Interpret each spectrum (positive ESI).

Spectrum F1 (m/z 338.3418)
(55.0551,85) C4H7+;(57.0707,298) C4H9+;(67.0550,98) C5H7+;(69.0707,413) C5H9+;(71.0863,299) C5H11+;(81.0706,336) C6H9+;(83.0862,640) C6H11+;(85.1018,203) C6H13+
(86.0607,103) C4H8NO+;(93.0706,94) C7H9+;(95.0860,428) C7H11+;(97.0653,178) C6H9O+;(97.1017,764) C7H13+;(100.0762,232) C5H10NO+;(107.0860,154) C8H11+;(109.1016,338) C8H13+
(111.0809,199) C7H11O+;(111.1172,384) C8H15+;(114.0917,307) C6H12NO+;(121.1015,327) C9H13+;(123.1172,205);(125.0964,180) C8H13O+;(125.1326,148) C9H17+;(128.1073,193) C7H14NO+
(135.1170,392) C10H15+;(137.1327,85) C10H17+;(139.1120,128) C9H15O+;(142.1227,114) C8H16NO+;(149.1326,298) C11H17+;(153.1276,91) C10H17O+;(163.1484,189) C12H19+;(177.1638,98) C13H21+
(283.1694,999);(303.3049,206) C22H39+;(321.3151,133) C22H41O+;(338.3419,210) C22H44NO+ precursor
Assignment: Composition C22H44NO+; not identified further. Likely class: Fatty Acyls. Estimated probability 0.99. Elutes at 2.9 min.

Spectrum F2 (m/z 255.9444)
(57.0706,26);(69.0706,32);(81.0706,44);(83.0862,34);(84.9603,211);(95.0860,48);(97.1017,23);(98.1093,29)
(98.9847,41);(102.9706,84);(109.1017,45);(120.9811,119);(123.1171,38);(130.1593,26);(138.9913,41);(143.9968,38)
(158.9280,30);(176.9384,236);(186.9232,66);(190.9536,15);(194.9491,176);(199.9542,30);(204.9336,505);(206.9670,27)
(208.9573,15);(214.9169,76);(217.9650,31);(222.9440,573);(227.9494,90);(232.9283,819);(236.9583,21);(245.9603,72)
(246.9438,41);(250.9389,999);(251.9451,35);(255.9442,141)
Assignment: Likely inorganic or metal-containing ion. Estimated probability 0.80. Elutes at 2.9 min.

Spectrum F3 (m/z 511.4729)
(55.0551,35);(57.0707,693) C4H9+;(58.0740,26);(69.0706,24);(71.0863,999) C5H11+;(72.0897,35);(80.9484,64);(82.9456,13)
(83.0498,54) C5H7O+;(85.1018,777) C6H13+;(86.1052,44);(89.0603,123);(90.9772,35);(97.1017,31);(99.1172,122) C7H15+;(101.0602,437) C5H9O2+
(102.0636,21);(105.0703,614) C8H9+;(107.9674,28);(111.0444,292) C6H7O2+;(111.1169,24);(113.1328,61) C8H17+;(121.0650,26);(127.1484,33)
(129.0548,708) C6H9O3+;(130.0582,23);(133.0861,67);(147.0653,618) C6H11O4+;(148.0685,13);(161.0813,13);(183.1017,154) C10H15O3+;(209.1328,25)
(232.9283,25);(250.9394,35);(283.1711,29);(361.2141,30)
Assignment: Composition C32H63O4+; not identified further. A better scan would help confirm this. Estimated probability 0.94. Elutes at 2.9 min.

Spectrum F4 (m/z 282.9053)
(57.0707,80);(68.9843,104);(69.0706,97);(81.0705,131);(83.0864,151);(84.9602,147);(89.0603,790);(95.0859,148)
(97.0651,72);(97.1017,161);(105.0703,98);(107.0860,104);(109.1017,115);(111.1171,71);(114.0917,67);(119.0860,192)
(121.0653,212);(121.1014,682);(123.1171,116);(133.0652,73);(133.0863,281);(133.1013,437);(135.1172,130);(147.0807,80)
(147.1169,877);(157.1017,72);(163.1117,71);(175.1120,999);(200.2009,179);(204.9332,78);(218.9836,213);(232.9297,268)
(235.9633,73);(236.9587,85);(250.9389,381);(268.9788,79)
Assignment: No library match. No confident formula. Small ions: 81.0705 C6H9+, 69.0706 C5H9+. Elutes at 2.9 min.

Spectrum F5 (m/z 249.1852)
(79.0549,25);(118.0780,18);(133.0648,14);(133.1015,34);(147.0807,10);(150.0677,289) C9H10O2+•;(151.0712,22);(160.1249,88)
(161.0963,999) C11H13O+;(161.1255,12);(162.0996,107);(176.1198,70);(191.0704,27);(193.1222,12);(218.0923,15);(249.1839,13) C16H25O2+ precursor
Assignment: Likely formula C16H24O2 ([M+H]+, ion C16H25O2+). Estimated probability 0.86. Elutes at 2.9 min.

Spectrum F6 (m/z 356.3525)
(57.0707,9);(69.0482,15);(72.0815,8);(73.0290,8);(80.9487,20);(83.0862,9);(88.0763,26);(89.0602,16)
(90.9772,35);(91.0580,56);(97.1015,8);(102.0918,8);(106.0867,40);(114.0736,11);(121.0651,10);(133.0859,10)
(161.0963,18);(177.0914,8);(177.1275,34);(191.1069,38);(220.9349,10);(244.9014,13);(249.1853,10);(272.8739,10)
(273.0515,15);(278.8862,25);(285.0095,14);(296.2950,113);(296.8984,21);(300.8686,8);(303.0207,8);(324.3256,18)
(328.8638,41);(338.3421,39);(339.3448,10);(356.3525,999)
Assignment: Best ion formula, uncertain: C22H46NO2+. Elutes at 2.9 min.

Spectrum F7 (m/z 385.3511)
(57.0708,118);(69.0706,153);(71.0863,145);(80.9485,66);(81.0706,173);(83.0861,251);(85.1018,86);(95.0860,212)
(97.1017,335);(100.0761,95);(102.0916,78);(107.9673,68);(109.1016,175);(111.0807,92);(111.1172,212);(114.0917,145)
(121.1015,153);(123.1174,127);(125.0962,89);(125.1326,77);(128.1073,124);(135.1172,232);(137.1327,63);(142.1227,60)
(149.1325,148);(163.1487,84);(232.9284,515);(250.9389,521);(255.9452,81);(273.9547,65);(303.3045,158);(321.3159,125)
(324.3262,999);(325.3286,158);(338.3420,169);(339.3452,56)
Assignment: Composition C23H46NO3+; not identified further. What was isolated is the M+1 isotope of that ion. Estimated probability 0.93. Elutes at 2.9 min.

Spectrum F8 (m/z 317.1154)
(57.0707,11);(70.0659,55) C4H8N+;(71.0863,14);(72.0452,210) C3H6NO+;(80.9485,14);(88.0222,345) C3H6NS+;(88.0763,595) C4H10NO+;(89.0255,11)
(89.0794,27);(90.9775,17);(95.0859,13);(102.0918,20);(106.0867,999) C4H12NO2+;(107.0901,41);(109.1014,10);(121.0651,21)
(123.1169,15);(196.0790,17);(208.0793,26);(232.9276,12);(238.8977,12);(250.9390,11);(251.9504,11);(255.2321,219)
(256.2348,41);(256.2635,16);(266.8933,45);(298.2739,29)
Assignment: Best ion formula, uncertain: C13H21N2O5S+. This spectrum alone may not be enough to confirm it. Estimated probability 0.55. Elutes at 3.0 min.

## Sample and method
Sample origin: Mus musculus
MS platform: Q Exactive Plus
Sample: material: cells; strain: Neuro-2a; treatment: acetamiprid
Dataset: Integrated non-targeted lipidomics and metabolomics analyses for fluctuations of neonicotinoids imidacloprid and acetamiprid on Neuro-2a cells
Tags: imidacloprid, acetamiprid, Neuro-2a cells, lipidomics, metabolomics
